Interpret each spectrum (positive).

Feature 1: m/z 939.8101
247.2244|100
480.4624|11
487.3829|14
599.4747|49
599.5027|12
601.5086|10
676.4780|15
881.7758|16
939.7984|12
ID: Composition C59H107N2O6+; not identified further. Another ion of the same compound would help confirm this. Eluted at 8.6 min. Energy setting: 20.

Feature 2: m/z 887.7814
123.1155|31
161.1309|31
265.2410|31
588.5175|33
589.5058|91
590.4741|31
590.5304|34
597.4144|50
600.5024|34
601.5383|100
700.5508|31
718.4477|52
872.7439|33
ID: Composition C55H103N2O6+; not identified further. Another ion of the same compound would help confirm this. Eluted at 8.4 min. Energy setting: 20.

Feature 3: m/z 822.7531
123.1204|4
239.2390|5
265.2539|6 C18H33O+
285.2513|6
523.4607|34
523.4841|28
524.4757|22
524.4976|5
549.4866|100 C35H65O4+
550.4896|41
551.5002|20
552.4897|4
577.4540|4
577.5198|77 C37H69O4+
578.5230|29
579.5214|6
822.7564|16 precursor
ID: Composition C51H100NO6+; not identified further. Class: Glycerolipids. This scan alone may not settle the call. Eluted at 8.7 min. Energy setting: 20.

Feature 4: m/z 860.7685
109.0974|6
109.1058|10
121.0975|7
123.1227|6
137.1295|4
152.1546|4
262.2278|4
265.2532|8 C18H33O+
313.2762|4
339.2777|23
339.2944|20
339.3104|6
393.2856|6
561.4243|4
561.4686|30
561.4927|46
562.4960|25 C36H66O4+•
563.4917|8
563.5179|5
564.4966|5 C35H66NO4+
565.5251|6
573.5037|8
575.5056|10 C37H67O4+
587.4976|6
588.5027|5
589.5178|4 C38H69O4+
601.5252|8
601.5632|5
602.5154|7 C38H68NO4+
602.5392|4
603.5320|100 C39H71O4+
604.5405|43 C39H72O4+•
605.5403|5
612.6052|5
843.7568|4
860.7748|14 precursor
ID: Composition C54H102NO6+; not identified further. Class: Glycerolipids. This scan alone may not settle the call. Eluted at 8.7 min. Energy setting: 20.

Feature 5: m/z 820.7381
109.1021|5 C8H13+
121.1009|8 C9H13+
123.1185|6
147.1154|4
211.2047|5 C14H27O+
286.2465|8
521.4523|4
523.4564|23
523.4753|51
524.4709|24
524.5031|4
525.4772|3
547.4719|69 C35H63O4+
548.4589|15
548.4867|17 C31H66NO6+
549.4646|4
549.4951|13
575.4911|100 C36H65NO4+•
576.5128|39 C37H68O4+•
577.4900|26
577.5243|5
578.4985|9
820.7333|14 precursor
ID: Composition C51H98NO6+; not identified further. Class: Glycerolipids. This scan alone may not settle the call. Eluted at 8.4 min. Energy setting: 20.

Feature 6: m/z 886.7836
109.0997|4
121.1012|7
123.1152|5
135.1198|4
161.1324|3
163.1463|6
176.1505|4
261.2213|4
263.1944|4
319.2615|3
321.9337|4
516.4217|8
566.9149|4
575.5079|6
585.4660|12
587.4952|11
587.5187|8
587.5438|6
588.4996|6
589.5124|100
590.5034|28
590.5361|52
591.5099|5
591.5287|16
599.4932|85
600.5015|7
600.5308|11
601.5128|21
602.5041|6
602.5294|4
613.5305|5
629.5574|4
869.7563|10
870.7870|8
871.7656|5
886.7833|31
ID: Composition C56H104NO6+; not identified further. This scan alone may not settle the call. Eluted at 8.7 min. Energy setting: 20.

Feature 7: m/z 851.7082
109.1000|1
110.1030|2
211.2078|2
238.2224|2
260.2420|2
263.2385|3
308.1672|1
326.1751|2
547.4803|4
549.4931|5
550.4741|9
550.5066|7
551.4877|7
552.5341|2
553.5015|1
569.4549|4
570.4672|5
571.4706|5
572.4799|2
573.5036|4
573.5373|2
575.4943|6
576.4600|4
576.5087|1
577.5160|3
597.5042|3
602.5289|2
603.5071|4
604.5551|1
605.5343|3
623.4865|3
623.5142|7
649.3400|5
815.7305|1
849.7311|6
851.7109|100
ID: Composition C53H96NaO6+; not identified further. Another ion of the same compound would help confirm this. Eluted at 8.4 min. Energy setting: 20.

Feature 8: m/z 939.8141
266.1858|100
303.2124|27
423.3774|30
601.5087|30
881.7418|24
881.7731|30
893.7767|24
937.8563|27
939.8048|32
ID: Ion formula probably C59H107N2O6+. Another ion of the same compound would help confirm this. Eluted at 8.6 min. Energy setting: 20.

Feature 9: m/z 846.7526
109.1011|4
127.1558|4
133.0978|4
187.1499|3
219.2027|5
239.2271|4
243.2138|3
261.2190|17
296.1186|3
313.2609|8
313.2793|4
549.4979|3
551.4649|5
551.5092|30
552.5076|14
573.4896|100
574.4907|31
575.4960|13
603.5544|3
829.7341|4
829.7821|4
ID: Composition C53H100NO6+; not identified further. This scan alone may not settle the call. Eluted at 8.5 min. Energy setting: 20.

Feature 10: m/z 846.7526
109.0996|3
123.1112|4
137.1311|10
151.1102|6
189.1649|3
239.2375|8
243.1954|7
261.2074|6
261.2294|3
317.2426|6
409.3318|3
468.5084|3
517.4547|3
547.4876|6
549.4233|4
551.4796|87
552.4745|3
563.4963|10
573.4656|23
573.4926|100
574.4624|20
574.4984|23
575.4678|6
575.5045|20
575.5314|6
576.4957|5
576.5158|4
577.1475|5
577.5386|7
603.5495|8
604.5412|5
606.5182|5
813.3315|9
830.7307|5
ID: Composition C53H100NO6+; not identified further. This scan alone may not settle the call. Eluted at 8.6 min. Energy setting: 20.

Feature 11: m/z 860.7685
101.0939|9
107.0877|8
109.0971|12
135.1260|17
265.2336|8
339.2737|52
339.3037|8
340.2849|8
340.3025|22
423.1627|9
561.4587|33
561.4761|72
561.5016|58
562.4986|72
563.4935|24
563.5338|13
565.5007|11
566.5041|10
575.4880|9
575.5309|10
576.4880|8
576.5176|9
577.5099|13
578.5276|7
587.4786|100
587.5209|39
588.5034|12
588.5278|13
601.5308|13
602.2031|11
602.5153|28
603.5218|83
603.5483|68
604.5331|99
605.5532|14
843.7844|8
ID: Composition C54H102NO6+; not identified further. This scan alone may not settle the call. Eluted at 8.7 min. Energy setting: 20.

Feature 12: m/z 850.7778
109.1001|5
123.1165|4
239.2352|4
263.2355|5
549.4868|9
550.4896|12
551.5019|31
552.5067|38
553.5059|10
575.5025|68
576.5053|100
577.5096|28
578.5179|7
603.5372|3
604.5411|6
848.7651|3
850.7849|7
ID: Composition C53H102NO6+; not identified further. The selected precursor is its M+2 isotope peak. Eluted at 8.7 min. Energy setting: 20.

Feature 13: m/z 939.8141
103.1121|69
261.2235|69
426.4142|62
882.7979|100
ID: Ion formula probably C59H107N2O6+. Another ion of the same compound would help confirm this. Eluted at 8.6 min. Energy setting: 20.

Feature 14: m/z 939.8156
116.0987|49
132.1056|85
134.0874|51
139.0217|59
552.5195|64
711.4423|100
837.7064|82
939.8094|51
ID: Ion formula probably C59H107N2O6+. Another ion of the same compound would help confirm this. Much of the strong signal is not assigned to this ion. Eluted at 8.7 min. Energy setting: 20.

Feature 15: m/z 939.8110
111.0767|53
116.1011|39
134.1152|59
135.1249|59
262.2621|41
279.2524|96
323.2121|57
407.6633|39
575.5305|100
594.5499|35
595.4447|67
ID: Composition C59H107N2O6+; not identified further. Another ion of the same compound would help confirm this. Much of the strong signal is not assigned to this ion. Eluted at 8.6 min. Energy setting: 20.

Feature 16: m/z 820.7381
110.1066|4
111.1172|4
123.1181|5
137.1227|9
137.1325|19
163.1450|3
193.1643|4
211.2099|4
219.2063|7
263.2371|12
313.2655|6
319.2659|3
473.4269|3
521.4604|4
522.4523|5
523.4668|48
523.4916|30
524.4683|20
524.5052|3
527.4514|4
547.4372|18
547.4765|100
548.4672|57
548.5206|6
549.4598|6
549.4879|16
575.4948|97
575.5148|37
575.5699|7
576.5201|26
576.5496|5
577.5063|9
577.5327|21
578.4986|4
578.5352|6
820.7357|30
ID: Composition C51H98NO6+; not identified further. This scan alone may not settle the call. Eluted at 8.4 min. Energy setting: 20.

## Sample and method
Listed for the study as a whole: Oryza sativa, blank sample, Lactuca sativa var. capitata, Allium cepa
MS platform: Waters Xevo G2 Q-Tof
This injection: tissue: caryopsis; biomaterial provider: National BioResource Project; organism: Oryza rufipogon; strain: W1866
Dataset: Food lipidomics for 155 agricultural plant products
